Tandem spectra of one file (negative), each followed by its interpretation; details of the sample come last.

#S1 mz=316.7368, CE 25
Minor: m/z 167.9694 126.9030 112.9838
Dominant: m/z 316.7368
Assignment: Likely inorganic or metal-containing ion. A better scan would help confirm this. Retention 9.7 min.

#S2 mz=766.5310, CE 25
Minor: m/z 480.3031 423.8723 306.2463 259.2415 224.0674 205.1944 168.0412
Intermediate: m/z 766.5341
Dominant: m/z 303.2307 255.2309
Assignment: Tentatively CCC=CCC=CCC=CCC=CCCCCCCC(=O)OCC(COP(=O)(O)OCCN(C)C)OC(=O)CCCCCCCCCCCCCCC or a related isomer (C43H78NO8P, [M-H]-). Likely class: Glycerophospholipids. Retention 9.2 min.
Peak assignments: 766.5341 = C43H77NO8P- precursor; 303.2307 = C20H31O2-; 259.2415 = C19H31-; 255.2309 = C16H31O2-
Structure candidates for C43H78NO8P [M-H]-, most likely first: CCCCCC=CCC=CCC=CCC=CCCCC(=O)OC(COC(=O)CCCCCCCCCCCCCCC)COP(=O)(O)OCCN(C)C, p=0.17; CCC=CCC=CCC=CCC=CCCCCCCC(=O)OCC(COP(=O)(O)OCCN(C)C)OC(=O)CCCCCCCCCCCCCCC, p=0.06; none of these, p=0.77

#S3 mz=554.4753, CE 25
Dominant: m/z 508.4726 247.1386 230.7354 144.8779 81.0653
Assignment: Tentative composition C33H64NO5-. Much of the strong signal is not assigned to this ion. Retention 9.1 min.

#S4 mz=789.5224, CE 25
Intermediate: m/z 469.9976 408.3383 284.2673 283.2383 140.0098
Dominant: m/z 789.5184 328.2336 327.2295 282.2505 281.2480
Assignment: Tentative composition C45H75NO8P-. What was isolated is the M+1 isotope of that ion. Retention 9.6 min.

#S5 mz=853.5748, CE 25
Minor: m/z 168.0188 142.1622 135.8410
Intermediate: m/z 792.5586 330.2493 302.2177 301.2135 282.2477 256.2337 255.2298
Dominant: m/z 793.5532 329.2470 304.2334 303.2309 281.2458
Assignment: The ion is C47H83NO10P-. What was isolated is the M+1 isotope of that ion. Retention 9.7 min.

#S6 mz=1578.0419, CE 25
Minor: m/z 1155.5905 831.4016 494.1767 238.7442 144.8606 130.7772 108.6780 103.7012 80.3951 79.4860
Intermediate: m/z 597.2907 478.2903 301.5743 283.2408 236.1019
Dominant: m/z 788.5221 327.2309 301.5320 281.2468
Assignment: Tentatively the lipid PE 40:7 (C45H76NO8P, [2M-H]-). Another ion of the same compound would help confirm this. Retention 9.2 min.
Peak assignments: 478.2903 = C23H45NO7P-; 281.2468 = C18H33O2-

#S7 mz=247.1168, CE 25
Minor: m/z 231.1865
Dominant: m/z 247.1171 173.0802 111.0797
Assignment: Tentative composition C11H19O6-. Retention 9.0 min.
Peak assignments: 247.1171 = C11H19O6- precursor; 173.0802 = C8H13O4-

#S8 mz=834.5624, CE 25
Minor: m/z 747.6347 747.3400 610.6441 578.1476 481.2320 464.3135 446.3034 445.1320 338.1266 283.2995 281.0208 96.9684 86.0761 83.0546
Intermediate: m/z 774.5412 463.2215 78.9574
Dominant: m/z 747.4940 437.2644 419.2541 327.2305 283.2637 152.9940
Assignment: The ion is C47H81NO9P-. Likely class: Glycerophospholipids. The spectrum may be mixed. Retention 9.2 min.
Peak assignments: 747.4940 = C46H70NO5P-•; 464.3135 = C30H42NO3-; 463.2215 = C25H36O6P-; 437.2644 = C21H42O7P-; 419.2541 = C21H40O6P-; 327.2305 = C22H31O2-; 152.9940 = C3H6O5P-

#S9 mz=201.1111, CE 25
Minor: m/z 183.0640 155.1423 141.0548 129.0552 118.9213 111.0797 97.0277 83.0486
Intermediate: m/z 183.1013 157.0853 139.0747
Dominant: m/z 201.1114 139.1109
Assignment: Tentative composition C10H17O4-. Retention 9.0 min.
Peak assignments: 201.1114 = C10H17O4- precursor; 183.1013 = C10H15O3-; 157.0853 = C8H13O3-; 141.0548 = C7H9O3-; 139.1109 = C9H15O-; 139.0747 = C8H11O2-; 129.0552 = C6H9O3-; 111.0797 = C7H11O-

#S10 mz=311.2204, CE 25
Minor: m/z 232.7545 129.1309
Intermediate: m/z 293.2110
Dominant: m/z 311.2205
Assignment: Tentative composition C18H31O4-. Retention 9.2 min.

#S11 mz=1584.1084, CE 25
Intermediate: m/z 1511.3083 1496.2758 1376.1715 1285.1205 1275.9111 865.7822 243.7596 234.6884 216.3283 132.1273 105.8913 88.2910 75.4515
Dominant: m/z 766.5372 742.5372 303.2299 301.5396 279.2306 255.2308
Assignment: Tentative composition C88H161O19P2-. A better scan would help confirm this. Much of the strong signal is not assigned to this ion. Retention 9.2 min.

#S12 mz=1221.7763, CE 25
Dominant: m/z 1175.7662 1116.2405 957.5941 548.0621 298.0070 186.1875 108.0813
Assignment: The ion is C74H109O14-. Another ion of the same compound would help confirm this. Much of the strong signal is not assigned to this ion. Retention 9.4 min.

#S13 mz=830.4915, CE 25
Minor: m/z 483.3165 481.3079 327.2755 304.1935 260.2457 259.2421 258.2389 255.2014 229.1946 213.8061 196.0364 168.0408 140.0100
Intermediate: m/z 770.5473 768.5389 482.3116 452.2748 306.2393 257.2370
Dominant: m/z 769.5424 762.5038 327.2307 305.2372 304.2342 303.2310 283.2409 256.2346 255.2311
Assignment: Probably PE 38:6, C43H74NO8P, as [M-H+HCOONa]-. Another ion of the same compound would help confirm this. Retention 9.1 min.
Peak assignments: 762.5038 = C43H73NO8P-; 327.2307 = C22H31O2-; 303.2310 = C20H31O2-; 283.2409 = C21H31-; 255.2311 = C16H31O2-; 168.0408 = C9H7NNaO-

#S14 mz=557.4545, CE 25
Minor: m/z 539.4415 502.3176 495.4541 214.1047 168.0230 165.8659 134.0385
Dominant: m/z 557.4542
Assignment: Tentative composition C36H61O4-. Retention 9.4 min.
Peak assignments: 557.4542 = C36H61O4- precursor; 539.4415 = C36H59O3-; 495.4541 = C35H59O-
Structure candidates for C36H62O4 [M-H]-, most likely first: CCCCCC1C=CC2C(C=CC(CCCCCCCC(=O)O)C2CCCCCCCC(=O)O)C1CCCCC, p=0.11; CCCCCC1C=C2C(C=CC(CCCCCCCC(=O)O)C2CCCCCCCC(=O)O)CC1CCCCC, p=0.07; CCCCCCC1C=CC2(CCCCCCC2C(=O)O)C(C=CCCCCCCCC(=O)O)C1CCCCCC, p=0.06; CCCCCC=CCC1C(CCCCCC)C=CC(CCCCCCCC(=O)O)C12CCCCCCC2C(=O)O, p=0.05; none of these, p=0.71

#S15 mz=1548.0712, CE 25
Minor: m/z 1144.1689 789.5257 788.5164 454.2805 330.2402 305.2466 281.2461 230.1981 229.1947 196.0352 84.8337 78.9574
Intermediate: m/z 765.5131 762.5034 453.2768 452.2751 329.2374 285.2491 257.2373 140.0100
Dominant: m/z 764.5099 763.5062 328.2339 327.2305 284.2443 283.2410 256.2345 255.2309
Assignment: The ion is C84H157O20P2-. Another ion of the same compound would help confirm this. Retention 9.1 min.

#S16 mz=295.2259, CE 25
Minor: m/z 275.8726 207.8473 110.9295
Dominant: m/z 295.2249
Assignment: Tentative composition C18H31O3-. Retention 9.1 min.

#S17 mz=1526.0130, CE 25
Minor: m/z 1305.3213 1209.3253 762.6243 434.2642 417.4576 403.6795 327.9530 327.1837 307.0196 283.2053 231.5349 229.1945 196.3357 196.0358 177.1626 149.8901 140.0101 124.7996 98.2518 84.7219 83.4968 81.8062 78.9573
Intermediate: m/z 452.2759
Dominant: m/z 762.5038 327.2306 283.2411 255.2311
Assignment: The ion is C86H147N2O16P2-. Likely class: Glycerophospholipids. Another ion of the same compound would help confirm this. Retention 9.0 min.
Peak assignments: 255.2311 = C16H31O2-; 229.1945 = C17H25-; 140.0101 = C2H7NO4P-

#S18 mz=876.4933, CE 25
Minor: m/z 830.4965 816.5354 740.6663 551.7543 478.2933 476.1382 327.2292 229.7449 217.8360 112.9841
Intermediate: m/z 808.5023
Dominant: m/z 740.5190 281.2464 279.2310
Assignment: Tentative composition C45H74F3NO10P-. Another ion of the same compound would help confirm this. Retention 9.7 min.
Peak assignments: 281.2464 = C18H33O2-; 112.9841 = C2F3O2-

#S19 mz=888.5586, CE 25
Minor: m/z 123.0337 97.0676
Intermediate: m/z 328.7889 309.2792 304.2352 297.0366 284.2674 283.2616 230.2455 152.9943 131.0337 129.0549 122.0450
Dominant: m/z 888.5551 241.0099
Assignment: Unknown. Retention 9.3 min.

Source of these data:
Instrument: Thermo Q Exactive Plus Orbitrap
Preparation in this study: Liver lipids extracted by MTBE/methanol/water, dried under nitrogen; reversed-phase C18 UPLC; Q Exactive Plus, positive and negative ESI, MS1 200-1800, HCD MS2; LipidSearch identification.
Run type: pooled QC
Method: negative mode, reversed phase C18
This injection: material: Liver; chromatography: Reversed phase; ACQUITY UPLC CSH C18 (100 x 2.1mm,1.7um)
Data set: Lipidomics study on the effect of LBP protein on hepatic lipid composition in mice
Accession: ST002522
